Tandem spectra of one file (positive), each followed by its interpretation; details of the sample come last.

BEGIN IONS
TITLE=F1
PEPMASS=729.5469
337.273 100 C21H37O3+
338.277 97
588.543 71
392.293 55
393.296 44
339.290 31 C21H39O3+
340.294 28
184.073 21
390.276 15
391.281 14
711.555 11
460.282 8
366.309 8
461.284 7
294.316 5
308.304 4
307.302 4 C21H39O+
587.538 4 C39H71O3+
364.263 4
579.536 4
263.237 4
295.317 3
END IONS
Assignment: Best ion formula, uncertain: C41H78O8P+. The call may need more than this one scan. (p = 0.66). tR 7.3 min.
Chance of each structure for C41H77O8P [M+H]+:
  CCCCCC=CCC=CCCCCCCCC(=O)OC(COC(=O)CCCCCCCCCCCCCCCCC)COP(=O)(O)OCC 0.30
  none of these 0.70

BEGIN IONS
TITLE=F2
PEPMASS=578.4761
533.454 100 C34H61O4+ (loss of CH3NO)
561.447 36 C35H61O5+ (loss of NH3)
263.162 10
477.390 5 C30H53O4+
235.101 5
505.382 5
207.102 4 C12H15O3+
END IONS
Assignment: Ion C35H64NO5+, likely [M+NH4]+ of C35H60O5; structure open. (p = 0.81). tR 7.4 min.

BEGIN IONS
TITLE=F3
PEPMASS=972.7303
954.718 100 C54H100NO12+ (loss of H2O)
972.730 99 C54H102NO13+ (precursor)
630.616 91 C42H80NO2+
264.268 16 C18H34N+
648.625 15 C42H82NO3+
612.604 11 C42H78NO+
792.667 5 C48H90NO7+
810.675 2
600.611 2
END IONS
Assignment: A weak lead: Hex2Cer 42:2;O2, C54H101NO13, [M+H]+. (p = 0.58). tR 7.6 min.

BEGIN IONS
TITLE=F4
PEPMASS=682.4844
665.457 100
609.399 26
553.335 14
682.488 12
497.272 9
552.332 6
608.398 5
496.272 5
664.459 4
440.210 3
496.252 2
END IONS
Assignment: Best ion formula, uncertain: C42H67NO4P+. What was isolated is the M+2 isotope of that ion. (p = 0.62). tR 7.6 min.

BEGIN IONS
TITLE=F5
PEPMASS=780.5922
780.585 100 C45H83NO7P+ (precursor)
389.305 36 C25H41O3+
392.293 15
639.569 11 C43H75O3+
512.309 3
307.300 2 C21H39O+
294.317 1
184.075 1
391.323 1
END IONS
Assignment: A weak lead: PE O-40:5, C45H82NO7P, [M+H]+. (p = 0.52). tR 7.8 min.

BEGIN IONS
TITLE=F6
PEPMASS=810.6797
792.667 100 C48H90NO7+ (loss of H2O)
630.617 46 C42H80NO2+
264.269 25 C18H34N+
612.606 14 C42H78NO+
648.625 7 C42H82NO3+
751.522 7
184.074 5
627.532 5
282.280 3
614.622 3
600.604 2
END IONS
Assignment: A weak lead: HexCer 42:2;O2, C48H91NO8, [M+H]+. (p = 0.55). tR 7.9 min.

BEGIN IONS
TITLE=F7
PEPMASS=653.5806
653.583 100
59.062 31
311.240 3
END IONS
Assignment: Ion formula C39H77N2O5+; adduct and structure open. Another ion of the same compound would help confirm this. tR 8.0 min.

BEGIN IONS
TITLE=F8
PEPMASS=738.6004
738.598 100 C47H80NO5+ (precursor)
369.354 88 C27H45+
721.579 85 C47H77O5+ (loss of NH3)
439.344 34 C26H47O5+
703.591 24
465.360 19 C28H49O5+
551.483 17 C38H63O2+
479.391 13 C33H51O2+
721.545 12
185.073 8
703.531 8
247.252 7
118.086 6
335.231 5
135.114 5
353.231 4 C20H33O5+
703.556 4
361.265 3
END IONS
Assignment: Best ion formula, uncertain: C47H80NO5+. (p = 0.77). tR 8.2 min.

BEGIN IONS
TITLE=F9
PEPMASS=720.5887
369.351 100 C27H45+
184.073 29
579.529 16
605.561 9 C43H73O+
161.133 6 C12H17+
685.560 6 C47H73O3+ (loss of H2O + NH3)
703.521 5
605.538 5
313.143 4 C19H21O4+
317.211 3
579.491 3
219.209 3
243.210 3
147.116 3
368.174 3
217.195 2
259.247 2
135.115 2
432.350 2
189.159 2
299.190 2
257.223 2
END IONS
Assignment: [M+NH4]+ of C47H74O4; best candidate, uncertain: CCCCCC(O)C=CC1C(=O)C=CC1CC=CCCCC(=O)OC1CCC2(C)C(=CCC3C2CCC2(C)C(C(C)CCCC(C)C)CCC32)C1. Likely class: Steroids and steroid derivatives. (p = 0.67). tR 8.5 min.
Chance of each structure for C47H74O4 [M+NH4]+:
  CCCCCC(O)C=CC1C(=O)C=CC1CC=CCCCC(=O)OC1CCC2(C)C(=CCC3C2CCC2(C)C(C(C)CCCC(C)C)CCC32)C1 0.67
  none of these 0.33

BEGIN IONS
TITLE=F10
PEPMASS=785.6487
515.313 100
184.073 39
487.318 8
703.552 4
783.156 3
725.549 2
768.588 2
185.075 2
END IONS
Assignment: Ion formula C45H90N2O6P+; adduct and structure open. tR 8.5 min.

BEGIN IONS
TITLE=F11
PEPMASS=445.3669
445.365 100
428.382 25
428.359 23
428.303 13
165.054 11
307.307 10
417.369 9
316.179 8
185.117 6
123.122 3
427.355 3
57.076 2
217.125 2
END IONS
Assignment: Best ion formula, uncertain: C29H49O3+. The call may need more than this one scan. tR 8.6 min.

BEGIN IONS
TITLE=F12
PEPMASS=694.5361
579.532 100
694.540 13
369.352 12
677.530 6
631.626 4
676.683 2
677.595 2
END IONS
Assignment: Ion formula C37H77NO8P+; adduct and structure open. tR 8.6 min.

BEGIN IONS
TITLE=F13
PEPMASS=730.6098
385.346 100 C27H45O+
367.339 36 C27H43+
695.588 26
184.075 9 C12H10NO+
369.358 7
161.129 6
221.194 5
135.117 5 C10H15+
149.130 4
303.269 4
217.198 3
203.179 3
177.163 3
215.182 2
END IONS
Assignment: Likely the lipid CE 22:6;O (C49H76O3, [M+NH4]+). (p = 0.80). tR 8.6 min.

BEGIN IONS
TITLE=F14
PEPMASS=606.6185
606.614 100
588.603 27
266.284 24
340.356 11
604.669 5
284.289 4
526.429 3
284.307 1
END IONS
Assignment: Best ion formula, uncertain: C40H80NO2+. Another ion of the same compound would help confirm this. tR 8.6 min.

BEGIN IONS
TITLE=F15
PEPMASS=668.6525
668.649 100 C42H86NO4+ (precursor)
650.641 30 C42H84NO3+ (loss of H2O)
650.618 15
632.632 6 C42H82NO2+ (loss of 2 H2O)
651.567 5
658.609 5
651.299 3
633.596 3
282.273 3
264.271 3 C18H34N+
282.286 3
633.573 2
369.324 2
369.336 2 C23H45O3+
339.294 2
368.315 2
633.554 2
632.586 2
605.594 2
318.291 2
300.291 2 C18H38NO2+
300.275 1
END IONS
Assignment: Likely the lipid Cer 42:0;O3 (C42H85NO4, [M+H]+). (p = 0.73). tR 8.7 min.

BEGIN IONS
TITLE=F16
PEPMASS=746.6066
746.603 100 C49H80NO4+ (precursor)
369.352 77 C27H45+
184.073 16
711.579 5
343.224 3
161.132 3
287.276 2
259.243 2
147.116 2
233.230 2
631.560 2
203.179 2
729.573 2
END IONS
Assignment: Likely the lipid CE 22:6;O2 (C49H76O4, [M+NH4]+). (p = 0.79). tR 8.7 min.

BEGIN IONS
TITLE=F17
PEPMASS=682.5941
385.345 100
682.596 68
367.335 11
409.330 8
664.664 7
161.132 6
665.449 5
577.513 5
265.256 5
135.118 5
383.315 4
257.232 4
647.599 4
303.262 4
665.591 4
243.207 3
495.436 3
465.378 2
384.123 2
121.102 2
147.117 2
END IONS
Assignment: Best ion formula, uncertain: C41H80NO6+. Some main peaks are unassigned, so the spectrum may be mixed. tR 8.8 min.

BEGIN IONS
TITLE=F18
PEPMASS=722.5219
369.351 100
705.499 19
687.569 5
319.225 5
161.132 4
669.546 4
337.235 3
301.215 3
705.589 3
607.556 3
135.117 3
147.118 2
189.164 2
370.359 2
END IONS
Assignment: Mass differences fit NH3 to 705.499. Ranked ion formulas (unconfirmed): C47H68N3O3+ (83% of fragment height). tR 8.8 min.

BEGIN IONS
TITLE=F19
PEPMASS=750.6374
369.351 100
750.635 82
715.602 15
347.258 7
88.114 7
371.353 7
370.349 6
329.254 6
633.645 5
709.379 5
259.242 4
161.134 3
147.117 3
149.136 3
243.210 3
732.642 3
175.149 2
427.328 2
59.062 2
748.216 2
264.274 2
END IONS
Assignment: Mass differences fit H2O + NH3 to 715.602. Ranked ion formulas (unconfirmed): C49H84NO4+ (67% of fragment height). Assuming C49H84NO4+: main product ions: 715.602 C49H79O3+, 370.349 C26H44N+, 369.351 C27H45+, 347.258 C22H35O3+, 259.242 C19H31+. tR 8.9 min.

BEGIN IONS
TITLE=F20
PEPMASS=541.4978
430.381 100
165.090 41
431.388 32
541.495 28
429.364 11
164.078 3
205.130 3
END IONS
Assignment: Ranked ion formulas (unconfirmed): C37H65O2+ (77% of fragment height). If right, neutral C37H64O2, [M+H]+. Assuming C37H65O2+: peaks explained: 431.388 C29H51O2+, 165.090 C10H13O2+. tR 9.0 min.

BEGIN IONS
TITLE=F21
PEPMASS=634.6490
634.645 100 C42H84NO2+ (precursor)
616.632 31
266.284 16 C18H36N+
268.300 10 C18H38N+
368.387 7 C24H50NO+
284.297 2 C18H38NO+
430.379 2
286.308 1 C18H40NO+
366.365 1
283.275 1
END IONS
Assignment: Ion formula C42H84NO2+; adduct and structure open. (p = 1.00). tR 9.0 min.

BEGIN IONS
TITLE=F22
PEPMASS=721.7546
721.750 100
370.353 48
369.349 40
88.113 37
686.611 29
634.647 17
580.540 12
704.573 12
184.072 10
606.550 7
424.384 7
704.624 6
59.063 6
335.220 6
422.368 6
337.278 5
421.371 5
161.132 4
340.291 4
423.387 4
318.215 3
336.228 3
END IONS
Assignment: Fragments with one fitting formula: 88.113 C5H14N+. Ranked ion formulas (unconfirmed): C47H97N2O2+ (42% of fragment height). tR 9.0 min.

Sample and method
Organism: Homo sapiens
Clinical group: Coats disease
Data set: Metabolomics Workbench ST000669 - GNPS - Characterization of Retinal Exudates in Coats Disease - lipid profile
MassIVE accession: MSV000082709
